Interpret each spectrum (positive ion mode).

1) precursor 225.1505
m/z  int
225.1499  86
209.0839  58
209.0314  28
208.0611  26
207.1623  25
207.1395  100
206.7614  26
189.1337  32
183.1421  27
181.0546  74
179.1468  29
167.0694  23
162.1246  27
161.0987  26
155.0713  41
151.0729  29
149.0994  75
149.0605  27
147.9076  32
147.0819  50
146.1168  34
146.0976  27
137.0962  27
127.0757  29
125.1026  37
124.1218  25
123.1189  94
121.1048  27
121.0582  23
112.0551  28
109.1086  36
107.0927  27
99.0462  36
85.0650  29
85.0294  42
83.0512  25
Composition C13H21O3+; not identified further. It comes off at 138 s.

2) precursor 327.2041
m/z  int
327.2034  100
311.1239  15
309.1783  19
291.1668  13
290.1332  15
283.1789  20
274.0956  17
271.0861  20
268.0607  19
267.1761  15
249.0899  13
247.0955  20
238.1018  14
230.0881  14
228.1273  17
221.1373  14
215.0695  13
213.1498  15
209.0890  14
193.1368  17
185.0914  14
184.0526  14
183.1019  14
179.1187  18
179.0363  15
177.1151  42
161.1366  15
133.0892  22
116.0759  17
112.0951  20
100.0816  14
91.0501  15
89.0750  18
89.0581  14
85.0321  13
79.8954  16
Tentatively heptaethylene glycol, OCCOCCOCCOCCOCCOCCOCCO (C14H30O8, [M+H]+). Some main peaks are unassigned, so the spectrum may be mixed. It comes off at 135 s.

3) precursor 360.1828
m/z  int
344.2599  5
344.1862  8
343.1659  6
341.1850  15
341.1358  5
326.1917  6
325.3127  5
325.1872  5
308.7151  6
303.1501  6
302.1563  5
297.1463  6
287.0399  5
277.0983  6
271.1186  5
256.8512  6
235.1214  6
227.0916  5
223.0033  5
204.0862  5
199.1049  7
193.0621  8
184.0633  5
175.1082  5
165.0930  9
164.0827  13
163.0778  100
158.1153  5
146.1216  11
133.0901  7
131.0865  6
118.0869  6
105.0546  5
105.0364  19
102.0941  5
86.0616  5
Tentative composition C20H26NO5+. (p = 0.54). It comes off at 138 s.
Peak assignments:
227.0916 C11H15O5+
204.0862 C8H14NO5+
184.0633 C8H10NO4+
165.0930 C10H13O2+
163.0778 C10H11O2+
131.0865 C10H11+
118.0869 C5H12NO2+
105.0546 C4H9O3+
86.0616 C4H8NO+

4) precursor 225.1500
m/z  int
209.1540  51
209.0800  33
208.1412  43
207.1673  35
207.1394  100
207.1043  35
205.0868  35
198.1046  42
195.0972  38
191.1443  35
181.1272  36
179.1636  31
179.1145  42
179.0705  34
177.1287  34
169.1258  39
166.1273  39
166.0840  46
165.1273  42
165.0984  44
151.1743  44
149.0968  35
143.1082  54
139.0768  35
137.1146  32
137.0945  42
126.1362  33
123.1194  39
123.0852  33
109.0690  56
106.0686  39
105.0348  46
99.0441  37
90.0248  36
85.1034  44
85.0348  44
Composition C13H21O3+; not identified further. Some main peaks are unassigned, so the spectrum may be mixed. It comes off at 145 s.

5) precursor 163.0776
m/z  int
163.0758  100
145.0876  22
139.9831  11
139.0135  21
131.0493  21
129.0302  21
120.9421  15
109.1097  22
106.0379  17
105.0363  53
Tentative composition C10H11O2+. This scan alone may not settle the call. Some main peaks are unassigned, so the spectrum may be mixed. It comes off at 146 s.

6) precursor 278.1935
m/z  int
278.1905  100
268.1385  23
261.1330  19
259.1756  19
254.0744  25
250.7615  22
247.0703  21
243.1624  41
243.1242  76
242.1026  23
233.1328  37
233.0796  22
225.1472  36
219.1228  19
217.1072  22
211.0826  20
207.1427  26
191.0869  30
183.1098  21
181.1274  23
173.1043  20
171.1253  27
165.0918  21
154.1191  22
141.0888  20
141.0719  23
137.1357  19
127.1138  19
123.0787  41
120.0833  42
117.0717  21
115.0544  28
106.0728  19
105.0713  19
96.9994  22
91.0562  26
Tentative composition C20H24N+. This scan alone may not settle the call. Some main peaks are unassigned, so the spectrum may be mixed. It comes off at 144 s.

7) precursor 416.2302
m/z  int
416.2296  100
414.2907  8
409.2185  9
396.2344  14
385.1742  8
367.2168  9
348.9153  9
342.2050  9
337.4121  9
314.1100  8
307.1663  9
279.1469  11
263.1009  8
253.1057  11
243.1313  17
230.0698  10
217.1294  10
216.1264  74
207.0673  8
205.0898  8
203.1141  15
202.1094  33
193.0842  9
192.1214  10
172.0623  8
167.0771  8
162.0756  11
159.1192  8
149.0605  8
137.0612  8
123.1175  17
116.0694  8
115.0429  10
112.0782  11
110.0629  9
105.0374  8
Fragments with one fitting formula: 112.0782 C6H10NO+. Formula: undetermined. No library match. It comes off at 144 s.

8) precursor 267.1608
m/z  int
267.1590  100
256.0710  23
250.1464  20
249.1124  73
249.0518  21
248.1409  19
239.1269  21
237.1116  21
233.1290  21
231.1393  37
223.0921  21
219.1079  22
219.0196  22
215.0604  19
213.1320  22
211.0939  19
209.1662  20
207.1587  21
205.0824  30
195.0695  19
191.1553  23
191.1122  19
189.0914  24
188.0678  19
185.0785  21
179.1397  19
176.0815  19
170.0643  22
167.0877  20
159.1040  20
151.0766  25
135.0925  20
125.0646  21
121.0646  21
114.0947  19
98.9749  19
Tentative composition C15H23O4+. Some main peaks are unassigned, so the spectrum may be mixed. It comes off at 145 s.

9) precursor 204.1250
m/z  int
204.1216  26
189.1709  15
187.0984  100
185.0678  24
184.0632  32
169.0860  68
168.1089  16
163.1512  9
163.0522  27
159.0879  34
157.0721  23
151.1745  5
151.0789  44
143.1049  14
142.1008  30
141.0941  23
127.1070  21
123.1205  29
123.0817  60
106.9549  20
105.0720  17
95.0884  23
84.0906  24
Tentative composition C9H18NO4+. It comes off at 132 s.

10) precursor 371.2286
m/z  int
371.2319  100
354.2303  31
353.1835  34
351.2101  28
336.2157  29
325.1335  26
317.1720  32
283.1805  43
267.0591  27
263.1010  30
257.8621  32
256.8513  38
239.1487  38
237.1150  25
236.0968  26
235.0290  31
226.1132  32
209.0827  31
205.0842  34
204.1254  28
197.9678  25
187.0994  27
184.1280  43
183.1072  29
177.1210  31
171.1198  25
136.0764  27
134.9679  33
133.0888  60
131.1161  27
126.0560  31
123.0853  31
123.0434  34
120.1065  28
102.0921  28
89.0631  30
Tentative composition C16H35O9+. This scan alone may not settle the call. Some main peaks are unassigned, so the spectrum may be mixed. It comes off at 140 s.

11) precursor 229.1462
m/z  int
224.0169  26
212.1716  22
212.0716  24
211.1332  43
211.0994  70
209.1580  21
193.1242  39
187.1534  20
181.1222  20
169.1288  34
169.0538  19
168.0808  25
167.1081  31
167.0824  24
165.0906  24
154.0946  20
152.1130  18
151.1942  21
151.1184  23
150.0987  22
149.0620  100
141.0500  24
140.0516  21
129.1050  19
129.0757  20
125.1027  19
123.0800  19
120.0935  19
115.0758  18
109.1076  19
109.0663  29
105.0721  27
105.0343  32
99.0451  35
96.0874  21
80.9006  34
Composition C12H21O4+; not identified further. This scan alone may not settle the call. Some main peaks are unassigned, so the spectrum may be mixed. It comes off at 135 s.

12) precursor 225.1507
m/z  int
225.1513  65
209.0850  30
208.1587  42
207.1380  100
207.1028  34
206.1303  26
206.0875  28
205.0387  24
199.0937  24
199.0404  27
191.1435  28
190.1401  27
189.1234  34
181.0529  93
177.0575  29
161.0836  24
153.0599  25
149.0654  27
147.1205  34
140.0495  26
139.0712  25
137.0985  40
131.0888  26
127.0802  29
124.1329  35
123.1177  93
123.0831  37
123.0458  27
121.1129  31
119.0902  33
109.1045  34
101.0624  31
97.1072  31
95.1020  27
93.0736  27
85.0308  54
Tentative composition C13H21O3+. Some main peaks are unassigned, so the spectrum may be mixed. It comes off at 139 s.

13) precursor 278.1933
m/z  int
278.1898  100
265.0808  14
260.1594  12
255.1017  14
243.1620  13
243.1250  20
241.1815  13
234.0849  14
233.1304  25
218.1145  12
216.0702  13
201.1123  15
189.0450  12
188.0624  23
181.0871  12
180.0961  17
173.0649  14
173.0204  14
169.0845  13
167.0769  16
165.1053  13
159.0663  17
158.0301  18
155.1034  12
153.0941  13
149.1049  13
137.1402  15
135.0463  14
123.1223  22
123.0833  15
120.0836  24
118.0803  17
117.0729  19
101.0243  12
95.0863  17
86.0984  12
Tentative composition C20H24N+. This scan alone may not settle the call. Some main peaks are unassigned, so the spectrum may be mixed. It comes off at 145 s.

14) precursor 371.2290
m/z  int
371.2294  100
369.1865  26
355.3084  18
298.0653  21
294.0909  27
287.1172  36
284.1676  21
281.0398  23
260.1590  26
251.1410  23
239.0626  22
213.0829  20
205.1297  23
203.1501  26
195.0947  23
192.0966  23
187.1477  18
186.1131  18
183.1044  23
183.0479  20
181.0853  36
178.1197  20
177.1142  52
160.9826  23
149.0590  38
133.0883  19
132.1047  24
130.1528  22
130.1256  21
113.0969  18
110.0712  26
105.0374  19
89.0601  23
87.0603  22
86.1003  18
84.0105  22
Composition C16H35O9+; not identified further. This scan alone may not settle the call. Some main peaks are unassigned, so the spectrum may be mixed. It comes off at 144 s.

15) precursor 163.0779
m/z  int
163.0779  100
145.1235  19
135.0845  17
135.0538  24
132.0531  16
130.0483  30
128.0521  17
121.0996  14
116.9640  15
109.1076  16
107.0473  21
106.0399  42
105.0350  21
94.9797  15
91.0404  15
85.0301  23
Tentative composition C10H11O2+. This scan alone may not settle the call. It comes off at 148 s.

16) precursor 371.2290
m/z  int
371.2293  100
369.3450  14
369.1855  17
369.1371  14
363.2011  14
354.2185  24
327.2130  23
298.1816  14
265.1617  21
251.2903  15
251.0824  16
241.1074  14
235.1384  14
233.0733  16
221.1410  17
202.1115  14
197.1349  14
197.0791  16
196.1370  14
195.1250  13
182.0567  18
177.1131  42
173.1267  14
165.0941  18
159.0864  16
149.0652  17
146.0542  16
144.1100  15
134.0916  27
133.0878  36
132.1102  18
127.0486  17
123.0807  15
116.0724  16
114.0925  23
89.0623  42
Composition C16H35O9+; not identified further. This scan alone may not settle the call. Some main peaks are unassigned, so the spectrum may be mixed. It comes off at 146 s.

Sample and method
Species: Homo sapiens
Acquired on: maXis
Preparation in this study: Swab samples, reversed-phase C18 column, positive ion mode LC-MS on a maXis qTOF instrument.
Sample: material: skin swab, head; method: C18 column, positive mode, maXis
Project: Surferbiome Morocco
